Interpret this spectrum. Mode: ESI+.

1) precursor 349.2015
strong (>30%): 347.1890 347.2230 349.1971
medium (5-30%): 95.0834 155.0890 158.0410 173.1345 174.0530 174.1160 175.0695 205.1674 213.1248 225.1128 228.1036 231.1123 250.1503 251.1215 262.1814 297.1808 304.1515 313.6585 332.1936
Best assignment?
Tentative composition C20H29O5+. This scan alone may not settle the call. Much of the strong signal is not assigned to this ion. RT = 280 s

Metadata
Mass spectrometer: maXis
Run type: blank
Data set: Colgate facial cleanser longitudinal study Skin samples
